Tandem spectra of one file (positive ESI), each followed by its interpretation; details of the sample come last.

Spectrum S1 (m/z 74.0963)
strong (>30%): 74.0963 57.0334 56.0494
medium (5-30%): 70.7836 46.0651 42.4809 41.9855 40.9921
Composition C4H12N+; not identified further. This scan alone may not settle the call. The spectrum may be mixed. Elutes at 7.2 min. CE 50.

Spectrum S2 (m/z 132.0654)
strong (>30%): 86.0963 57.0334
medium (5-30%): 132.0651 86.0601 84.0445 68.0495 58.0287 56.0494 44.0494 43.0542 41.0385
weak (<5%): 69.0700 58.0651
Composition C5H10NO3+; not identified further. Some main peaks are unassigned, so the spectrum may be mixed. The spectrum may be mixed. Elutes at 7.2 min. CE 50.

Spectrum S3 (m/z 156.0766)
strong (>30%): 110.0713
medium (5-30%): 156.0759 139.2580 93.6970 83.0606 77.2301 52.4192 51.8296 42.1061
Assigned ions: 110.0713 C5H8N3+, 83.0606 C4H7N2+. [M+H]+ of C6H9N3O2; probably histidine, NC(Cc1c[nH]cn1)C(=O)O or a near isomer. Class: Carboxylic acids and derivatives. Confidence 0.71. Elutes at 7.2 min. CE 50.
Chance of each structure for C6H9N3O2 [M+H]+: histidine, NC(Cc1c[nH]cn1)C(=O)O: 45%; none of these: 55%

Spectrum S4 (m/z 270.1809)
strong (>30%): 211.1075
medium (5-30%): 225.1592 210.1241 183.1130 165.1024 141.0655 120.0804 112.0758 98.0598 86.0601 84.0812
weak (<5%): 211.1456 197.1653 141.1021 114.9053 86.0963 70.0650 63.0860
Composition C13H24N3O3+; not identified further. This scan alone may not settle the call. Confidence 0.92. The spectrum may be mixed. Elutes at 7.1 min. CE 50.

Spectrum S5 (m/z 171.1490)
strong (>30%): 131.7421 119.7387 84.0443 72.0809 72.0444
Main product ions: 84.0443 C4H6NO+, 72.0809 C4H10N+. Likely formula C9H18N2O ([M+H]+, ion C9H19N2O+). Confidence 0.90. Elutes at 7.1 min. CE 50.

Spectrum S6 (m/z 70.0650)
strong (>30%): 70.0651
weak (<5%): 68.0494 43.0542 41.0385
Composition C4H8N+; not identified further. Confidence 0.99. Elutes at 7.1 min. CE 50.

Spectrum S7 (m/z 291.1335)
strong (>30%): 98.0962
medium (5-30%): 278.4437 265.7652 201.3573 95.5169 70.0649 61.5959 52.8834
Likely formula C15H18N2O4 ([M+H]+, ion C15H19N2O4+). This scan alone may not settle the call. Confidence 0.82. The spectrum may be mixed. Elutes at 7.1 min. CE 50.

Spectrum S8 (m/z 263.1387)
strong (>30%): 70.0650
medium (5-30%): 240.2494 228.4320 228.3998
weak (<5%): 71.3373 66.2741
Tentative composition C14H19N2O3+. This scan alone may not settle the call. Confidence 0.79. Elutes at 7.1 min. CE 50.
Chance of each structure for C14H18N2O3 [M+H]+: Prolylyphenylalanine, O=C(O)C(Cc1ccccc1)NC(=O)C1CCCN1: 13%; none of these: 87%

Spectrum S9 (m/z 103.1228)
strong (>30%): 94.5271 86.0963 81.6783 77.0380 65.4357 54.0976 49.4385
Likely Cadaverine, NCCCCCN (C5H14N2, [M+H]+). Elutes at 7.1 min. CE 50.

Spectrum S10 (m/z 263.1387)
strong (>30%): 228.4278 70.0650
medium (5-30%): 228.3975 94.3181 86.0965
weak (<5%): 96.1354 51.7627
Tentative composition C14H19N2O3+. Confidence 0.81. Elutes at 7.2 min. CE 50.
Chance of each structure for C14H18N2O3 [M+H]+: Prolylyphenylalanine, O=C(O)C(Cc1ccccc1)NC(=O)C1CCCN1: 18%; none of these: 82%

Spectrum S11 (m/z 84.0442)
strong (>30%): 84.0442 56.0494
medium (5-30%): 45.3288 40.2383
Tentative composition C4H6NO+. This scan alone may not settle the call. Confidence 0.83. The spectrum may be mixed. Elutes at 7.1 min. CE 50.

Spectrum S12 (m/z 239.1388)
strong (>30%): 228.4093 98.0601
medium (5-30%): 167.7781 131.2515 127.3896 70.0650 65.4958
Composition C12H19N2O3+; not identified further. Some main peaks are unassigned, so the spectrum may be mixed. Elutes at 7.1 min. CE 50.

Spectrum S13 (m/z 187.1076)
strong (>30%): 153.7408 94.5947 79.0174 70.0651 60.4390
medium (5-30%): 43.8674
Likely formula C8H14N2O3 ([M+H]+, ion C8H15N2O3+). This scan alone may not settle the call. Confidence 0.82. Elutes at 7.2 min. CE 50.
Chance of each structure for C8H14N2O3 [M+H]+: Alanyl-proline, CC(N)C(=O)N1CCCC1C(=O)O: 10%; Methyl prolylglycinate, COC(=O)CNC(=O)C1CCCN1: 5%; none of these: 85%

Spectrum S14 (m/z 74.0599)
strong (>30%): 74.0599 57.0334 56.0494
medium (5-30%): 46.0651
Likely formula C3H7NO ([M+H]+, ion C3H8NO+). Confidence 0.89. Elutes at 7.1 min. CE 50.
Chance of each structure for C3H7NO [M+H]+: Aminoacetone, CC(=O)CN: 39%; Propanamide, CCC(N)=O: 9%; 2-aminoprop-2-en-1-ol, C=C(N)CO: 3%; none of these: 49%

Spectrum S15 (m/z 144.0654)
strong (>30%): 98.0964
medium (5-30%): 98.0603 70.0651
Likely formula C6H9NO3 ([M+H]+, ion C6H10NO3+). Some main peaks are unassigned, so the spectrum may be mixed. The spectrum may be mixed. Elutes at 7.2 min. CE 50.

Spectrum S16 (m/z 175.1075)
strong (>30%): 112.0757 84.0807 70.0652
Composition C7H15N2O3+; not identified further. Confidence 0.99. Elutes at 7.1 min. CE 50.
Chance of each structure for C7H14N2O3 [M+H]+: N-epsilon-Formyl-L-lysine, NC(CCCCNC=O)C(=O)O: 14%; none of these: 86%

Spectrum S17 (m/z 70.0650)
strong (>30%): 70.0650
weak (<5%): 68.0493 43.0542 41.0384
Composition C4H8N+; not identified further. Possibly formed in the source. Confidence 0.99. Elutes at 7.2 min. CE 50.

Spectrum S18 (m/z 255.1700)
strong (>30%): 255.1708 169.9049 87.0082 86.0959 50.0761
Tentative composition C13H23N2O3+. This scan alone may not settle the call. Confidence 0.77. Elutes at 7.2 min. CE 50.

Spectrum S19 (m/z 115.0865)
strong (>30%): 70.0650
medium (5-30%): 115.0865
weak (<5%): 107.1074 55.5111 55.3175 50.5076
Composition C5H11N2O+; not identified further. Class: Carboxylic acids and derivatives. This scan alone may not settle the call. Confidence 0.98. Elutes at 7.2 min. CE 50.
Chance of each structure: Ornithine, NCCCC(N)C(=O)O as [M+H-H2O]+: 30%; prolinamide, NC(=O)C1CCCN1 as [M+H]+: 8%; 3-methylazetidine-2-carboxamide, CC1CNC1C(N)=O as [M+H]+: 4%; none of these: 58%

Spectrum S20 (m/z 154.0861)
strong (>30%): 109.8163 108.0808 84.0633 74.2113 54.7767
Composition C8H12NO2+; not identified further. This scan alone may not settle the call. Some main peaks are unassigned, so the spectrum may be mixed. Elutes at 7.2 min. CE 50.

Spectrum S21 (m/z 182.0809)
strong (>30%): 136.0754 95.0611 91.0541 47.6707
Likely formula C9H11NO3 ([M+H]+, ion C9H12NO3+). Some main peaks are unassigned, so the spectrum may be mixed. Elutes at 7.1 min. CE 50.

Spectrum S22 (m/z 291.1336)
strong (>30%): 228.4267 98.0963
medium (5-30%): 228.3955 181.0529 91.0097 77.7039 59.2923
Composition C15H19N2O4+; not identified further. This scan alone may not settle the call. Some main peaks are unassigned, so the spectrum may be mixed. The spectrum may be mixed. Elutes at 7.2 min. CE 50.

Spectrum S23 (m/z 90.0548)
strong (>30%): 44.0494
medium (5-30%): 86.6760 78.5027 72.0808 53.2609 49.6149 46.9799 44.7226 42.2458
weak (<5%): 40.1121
[M+H]+ of C3H7NO2; best candidate, uncertain: Alanine, CC(N)C(=O)O. Class: Carboxylic acids and derivatives. Confidence 0.51. Elutes at 7.2 min. CE 50.
Chance of each structure for C3H7NO2 [M+H]+: Alanine, CC(N)C(=O)O: 51%; Sarcosine, CNCC(=O)O: 13%; none of these: 36%

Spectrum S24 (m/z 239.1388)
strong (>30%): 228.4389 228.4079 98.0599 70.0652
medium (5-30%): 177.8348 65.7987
Composition C12H19N2O3+; not identified further. Some main peaks are unassigned, so the spectrum may be mixed. Elutes at 7.2 min. CE 50.

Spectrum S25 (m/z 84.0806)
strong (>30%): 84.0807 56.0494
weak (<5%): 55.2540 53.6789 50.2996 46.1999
Composition C5H10N+; not identified further. This scan alone may not settle the call. Confidence 0.98. Elutes at 7.2 min. CE 50.

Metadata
Organism: Escherichia coli
Instrument: Thermo Orbitrap Exploris 240
Run details: material: culture supernatant; dose: 4x MIC; time: 4 h; strain: clinical isolate
Dataset: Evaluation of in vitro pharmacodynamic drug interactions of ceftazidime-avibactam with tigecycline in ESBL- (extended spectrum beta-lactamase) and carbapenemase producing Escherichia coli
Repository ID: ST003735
